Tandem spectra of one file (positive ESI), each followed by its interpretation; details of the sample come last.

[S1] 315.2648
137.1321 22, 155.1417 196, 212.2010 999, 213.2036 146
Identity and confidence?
[M+H]+ of C17H34N2O3; best candidate, uncertain: 2-[3-(decanoylamino)propyl-dimethylazaniumyl]acetate, CCCCCCCCCC(=O)NCCC[N+](C)(C)CC(=O)[O-]. (p = 0.54). RT 5.5 min.
Chance of each structure for C17H34N2O3 [M+H]+: 0.54 2-[3-(decanoylamino)propyl-dimethylazaniumyl]acetate, CCCCCCCCCC(=O)NCCC[N+](C)(C)CC(=O)[O-]; 0.46 none of these
Peaks: 212.2010 C13H26NO+; 155.1417 C10H19O+

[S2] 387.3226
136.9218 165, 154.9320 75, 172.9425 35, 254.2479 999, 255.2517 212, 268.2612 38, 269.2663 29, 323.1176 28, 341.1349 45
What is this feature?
Ion formula probably C21H43N2O4+. (p = 0.64). RT 7.3 min.
Chance of each structure for C21H42N2O4 [M+H]+: 0.36 CCCCCCCCCCCCCC(=O)NCCN(CCO)CCC(=O)O; 0.10 CCCCCCCCCCCCCC(=O)NCCN(CCO)C(C)C(=O)O; 0.54 none of these
Peaks: 254.2479 C16H32NO+

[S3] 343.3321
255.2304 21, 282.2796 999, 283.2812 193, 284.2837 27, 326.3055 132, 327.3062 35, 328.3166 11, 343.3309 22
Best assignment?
C20H43N2O2+; most likely C20H42N2O2 as [M+H]+. No structure assigned. (p = 0.99). RT 7.6 min.
Chance of each structure for C20H42N2O2 [M+H]+: 0.30 N-[2-(2-hydroxyethylamino)ethyl]hexadecanamide, CCCCCCCCCCCCCCCC(=O)NCCNCCO; 0.09 CCCCCCCCCCCCCCCC(=O)N(CCN)CCO (in silico); 0.61 none of these
Peaks: 343.3309 precursor; 326.3055 C20H40NO2+; 282.2796 C18H36NO+

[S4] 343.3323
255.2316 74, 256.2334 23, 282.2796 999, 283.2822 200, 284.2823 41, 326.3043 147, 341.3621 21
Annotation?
C20H43N2O2+; most likely C20H42N2O2 as [M+H]+. No structure assigned. (p = 0.99). RT 7.6 min.
Chance of each structure for C20H42N2O2 [M+H]+: 0.30 N-[2-(2-hydroxyethylamino)ethyl]hexadecanamide, CCCCCCCCCCCCCCCC(=O)NCCNCCO; 0.09 CCCCCCCCCCCCCCCC(=O)N(CCN)CCO (in silico); 0.61 none of these
Peaks: 326.3043 C20H40NO2+; 282.2796 C18H36NO+; 255.2316 C16H31O2+

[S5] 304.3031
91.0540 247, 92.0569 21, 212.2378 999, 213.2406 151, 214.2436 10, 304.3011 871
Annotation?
Ion formula probably C21H38N+. (p = 0.79). RT 7.7 min.
Peaks: 304.3011 precursor; 212.2378 C14H30N+; 91.0540 C7H7+

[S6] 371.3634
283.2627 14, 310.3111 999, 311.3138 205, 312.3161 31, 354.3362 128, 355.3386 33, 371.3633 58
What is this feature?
C22H47N2O2+; most likely C22H46N2O2 as [M+H]+. No structure assigned. (p = 0.99). RT 8.3 min.
Chance of each structure for C22H46N2O2 [M+H]+: 0.30 N-[2-(2-hydroxyethylamino)ethyl]octadecanamide, CCCCCCCCCCCCCCCCCC(=O)NCCNCCO; 0.03 N-(2-aminoethyl)-N-(2-hydroxyethyl)octadecanamide, CCCCCCCCCCCCCCCCCC(=O)N(CCN)CCO; 0.67 none of these
Peaks: 371.3633 precursor; 354.3362 C22H44NO2+; 310.3111 C20H40NO+

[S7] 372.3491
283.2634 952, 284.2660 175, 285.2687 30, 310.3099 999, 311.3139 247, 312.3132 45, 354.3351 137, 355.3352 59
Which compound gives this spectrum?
C22H46NO3+; most likely C22H45NO3 as [M+H]+. No structure assigned. (p = 0.82). RT 8.4 min.
Chance of each structure for C22H46NO3 [M]+: 0.11 2-hexadecanoyloxyethyl-(2-hydroxyethyl)-dimethylazanium, CCCCCCCCCCCCCCCC(=O)OCC[N+](C)(C)CCO; 0.89 none of these
Peaks: 354.3351 C22H44NO2+; 310.3099 C20H40NO+; 283.2634 C18H35O2+

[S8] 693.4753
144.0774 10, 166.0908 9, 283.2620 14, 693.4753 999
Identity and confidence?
C34H70NaO12+; most likely C34H70O12 as [M+Na]+. No structure assigned. Likely class: Organooxygen compounds. Another ion of the same compound would help confirm this. (p = 0.83). RT 8.6 min.
Peaks: 693.4753 precursor; 283.2620 C18H35O2+

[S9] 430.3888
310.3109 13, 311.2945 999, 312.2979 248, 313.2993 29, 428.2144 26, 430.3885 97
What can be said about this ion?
[M]+ of C25H52NO4; a weak lead is bis(2-hydroxyethyl)-methyl-(2-octadecanoyloxyethyl)azanium, CCCCCCCCCCCCCCCCCC(=O)OCC[N+](C)(CCO)CCO or something close to it. (p = 0.62). RT 8.9 min.
Chance of each structure: 0.62 bis(2-hydroxyethyl)-methyl-(2-octadecanoyloxyethyl)azanium, CCCCCCCCCCCCCCCCCC(=O)OCC[N+](C)(CCO)CCO as [M]+; 0.04 2-(2-prop-2-enoxyethoxy)ethyl octadecanoate, C=CCOCCOCCOC(=O)CCCCCCCCCCCCCCCCC as [M+NH4]+; 0.03 2-[2-[2-(methylamino)ethoxy]ethoxy]ethyl octadecanoate, CCCCCCCCCCCCCCCCCC(=O)OCCOCCOCCNC as [M+H]+; 0.31 none of these
Peaks: 430.3885 precursor; 311.2945 C20H39O2+

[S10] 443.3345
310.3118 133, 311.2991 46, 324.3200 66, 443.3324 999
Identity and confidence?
Ion formula C23H48NaO6+; adduct and structure open. Another ion of the same compound would help confirm this. RT 9.0 min.

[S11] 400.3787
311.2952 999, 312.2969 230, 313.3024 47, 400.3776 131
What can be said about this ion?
[M]+ of C24H50NO3; a weak lead is 2-hydroxyethyl-dimethyl-(2-octadecanoyloxyethyl)azanium, CCCCCCCCCCCCCCCCCC(=O)OCC[N+](C)(C)CCO or something close to it. (p = 0.59). RT 9.1 min.
Chance of each structure for C24H50NO3 [M]+: 0.59 2-hydroxyethyl-dimethyl-(2-octadecanoyloxyethyl)azanium, CCCCCCCCCCCCCCCCCC(=O)OCC[N+](C)(C)CCO; 0.41 none of these
Peaks: 400.3776 precursor; 311.2952 C20H39O2+

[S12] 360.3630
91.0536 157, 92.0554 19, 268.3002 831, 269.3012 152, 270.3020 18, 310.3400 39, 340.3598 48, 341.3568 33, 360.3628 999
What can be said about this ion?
Likely Cetalkonium, CCCCCCCCCCCCCCCC[N+](C)(C)Cc1ccccc1 or a close isomer (C25H46N, [M]+). (p = 0.83). RT 9.2 min.
Chance of each structure for C25H46N [M]+: 0.83 Cetalkonium, CCCCCCCCCCCCCCCC[N+](C)(C)Cc1ccccc1; 0.17 none of these
Peaks: 360.3628 precursor; 268.3002 C18H38N+; 91.0536 C7H7+

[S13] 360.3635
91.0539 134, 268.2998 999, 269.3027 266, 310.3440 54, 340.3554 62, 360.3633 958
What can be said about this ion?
Likely Cetalkonium, CCCCCCCCCCCCCCCC[N+](C)(C)Cc1ccccc1 or a close isomer (C25H46N, [M]+). (p = 0.83). RT 9.2 min.
Chance of each structure for C25H46N [M]+: 0.83 Cetalkonium, CCCCCCCCCCCCCCCC[N+](C)(C)Cc1ccccc1; 0.17 none of these
Peaks: 360.3633 precursor; 310.3440 C21H44N+; 268.2998 C18H38N+; 91.0539 C7H7+

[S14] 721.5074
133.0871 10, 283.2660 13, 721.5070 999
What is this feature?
C36H74NaO12+; most likely C36H74O12 as [M+Na]+. No structure assigned. Likely class: Organooxygen compounds. Another ion of the same compound would help confirm this. (p = 0.84). RT 9.5 min.
Peaks: 721.5070 precursor; 283.2660 C18H35O2+; 133.0871 C6H13O3+

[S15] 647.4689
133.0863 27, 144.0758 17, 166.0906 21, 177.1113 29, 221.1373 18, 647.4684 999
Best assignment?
C33H68NaO10+; most likely C33H68O10 as [M+Na]+. No structure assigned. A better scan would help confirm this. (p = 0.72). RT 10.0 min.
Chance of each structure for C33H68O10 [M+Na]+: 0.17 CCCCCCCCCCCCCCCOCCOCCOCCOCCOCCOCCOCCOCCOCCO; 0.07 CCCCCCCCCCCCOCC(C)OCC(C)OCC(C)OCCOCCOCCOCCOCCOCCO; 0.06 CCCCCCCCCCCCCOCCOCCOCCOCCOCCOCCOCCOCCOCCOCC; 0.70 none of these
Peaks: 647.4684 precursor; 221.1373 C10H21O5+; 133.0863 C6H13O3+

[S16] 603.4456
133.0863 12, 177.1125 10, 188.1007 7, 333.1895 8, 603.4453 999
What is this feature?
C31H64NaO9+; most likely C31H64O9 as [M+Na]+. No structure assigned. A better scan would help confirm this. (p = 0.73). RT 10.1 min.
Chance of each structure for C31H64O9 [M+Na]+: 0.20 CCCCCCCCCCCCCCCOCCOCCOCCOCCOCCOCCOCCOCCO; 0.12 CCCCCCCCCCCCCOCCOCCOCCOCCOCCOCCOCCOCCOCC; 0.03 CCCCCCCCCCCCOCC(C)OCC(C)OCC(C)OCCOCCOCCOCCOCCO; 0.65 none of these
Peaks: 603.4453 precursor; 333.1895 C14H30NaO7+

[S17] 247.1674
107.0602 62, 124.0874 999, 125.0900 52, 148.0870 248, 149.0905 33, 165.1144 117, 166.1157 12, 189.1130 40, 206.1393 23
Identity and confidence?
Ion formula probably C12H19N6+. (p = 0.74). RT 14.3 min.
Peaks: 189.1130 C10H13N4+; 165.1144 C8H13N4+; 148.0870 C8H10N3+; 124.0874 C6H10N3+; 107.0602 C6H7N2+

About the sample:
Species named by the depositors: Homo sapiens
Acquired on: maXis
Run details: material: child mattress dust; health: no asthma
Data set: Mattress Dust
